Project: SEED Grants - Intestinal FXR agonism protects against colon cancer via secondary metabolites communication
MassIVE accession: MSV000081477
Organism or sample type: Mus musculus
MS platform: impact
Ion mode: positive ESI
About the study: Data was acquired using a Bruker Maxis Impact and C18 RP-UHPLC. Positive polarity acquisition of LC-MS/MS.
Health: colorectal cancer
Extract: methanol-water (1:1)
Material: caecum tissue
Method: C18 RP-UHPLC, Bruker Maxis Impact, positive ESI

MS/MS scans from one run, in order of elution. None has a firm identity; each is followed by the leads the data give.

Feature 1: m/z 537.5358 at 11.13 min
(125.146;3)
(136.858;2)
(281.294;10) (C18H37N2+)
(282.279;100) (C18H36NO+)
(283.282;11)
(285.138;2)
(299.301;22)
(534.324;2)
Identity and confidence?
Tentatively N-[2-(hexadecanoylamino)ethyl]hexadecanamide, CCCCCCCCCCCCCCCC(=O)NCCNC(=O)CCCCCCCCCCCCCCC or a related isomer (C34H68N2O2, [M+H]+). Likely class: Fatty Acyls.
Chance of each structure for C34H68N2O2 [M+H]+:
- N-[2-(hexadecanoylamino)ethyl]hexadecanamide, CCCCCCCCCCCCCCCC(=O)NCCNC(=O)CCCCCCCCCCCCCCC 0.68
- something else 0.32

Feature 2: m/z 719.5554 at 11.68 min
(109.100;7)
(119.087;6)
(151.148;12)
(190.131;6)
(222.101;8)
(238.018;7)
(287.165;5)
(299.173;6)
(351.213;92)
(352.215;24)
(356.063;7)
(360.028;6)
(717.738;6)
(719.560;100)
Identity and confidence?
Small ions: 151.148 C11H19+, 109.100 C8H13+.

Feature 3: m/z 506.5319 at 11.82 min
(111.117;6) (C8H15+)
(162.998;5)
(184.208;9)
(239.234;5) (C16H31O+)
(256.261;14) (C16H34NO+)
(257.269;6)
(268.298;100) (C18H38N+)
(269.299;14)
(275.107;5)
(294.319;5)
(409.443;6)
(445.270;5)
(448.383;6)
(506.531;64) (precursor)
What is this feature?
Ion C34H68NO+, likely [M+H]+ of C34H67NO; structure open. A better scan would help confirm this.
Chance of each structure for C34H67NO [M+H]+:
- N-[(Z)-octadec-9-enyl]hexadecanamide, CCCCCCCCC=CCCCCCCCCNC(=O)CCCCCCCCCCCCCCC 0.45
- something else 0.55

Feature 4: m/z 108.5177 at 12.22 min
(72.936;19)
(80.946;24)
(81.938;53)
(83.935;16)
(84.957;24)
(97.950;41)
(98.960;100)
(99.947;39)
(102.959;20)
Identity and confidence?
Likely inorganic or metal-containing ion.

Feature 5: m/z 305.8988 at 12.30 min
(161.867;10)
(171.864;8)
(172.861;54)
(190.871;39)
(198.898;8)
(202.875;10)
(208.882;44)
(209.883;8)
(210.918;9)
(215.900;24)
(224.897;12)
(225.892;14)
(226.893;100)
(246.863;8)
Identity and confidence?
Likely inorganic or metal-containing ion.

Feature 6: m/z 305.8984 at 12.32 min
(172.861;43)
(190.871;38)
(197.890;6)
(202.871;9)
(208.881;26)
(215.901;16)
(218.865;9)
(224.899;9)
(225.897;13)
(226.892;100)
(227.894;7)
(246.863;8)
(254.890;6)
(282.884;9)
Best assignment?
Likely inorganic or metal-containing ion.

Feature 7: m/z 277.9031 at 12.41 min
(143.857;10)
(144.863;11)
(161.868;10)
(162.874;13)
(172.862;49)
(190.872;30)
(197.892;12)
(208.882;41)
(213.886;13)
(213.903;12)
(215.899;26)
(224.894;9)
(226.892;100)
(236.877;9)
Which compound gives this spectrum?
Likely inorganic or metal-containing ion.

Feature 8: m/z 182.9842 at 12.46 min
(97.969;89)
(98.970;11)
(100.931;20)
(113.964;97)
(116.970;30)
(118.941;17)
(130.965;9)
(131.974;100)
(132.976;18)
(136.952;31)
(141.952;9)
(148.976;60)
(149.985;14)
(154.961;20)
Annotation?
Likely inorganic or metal-containing ion.

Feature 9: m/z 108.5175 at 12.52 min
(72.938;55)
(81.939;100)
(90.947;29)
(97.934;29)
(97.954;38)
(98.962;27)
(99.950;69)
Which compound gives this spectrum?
Likely inorganic or metal-containing ion.
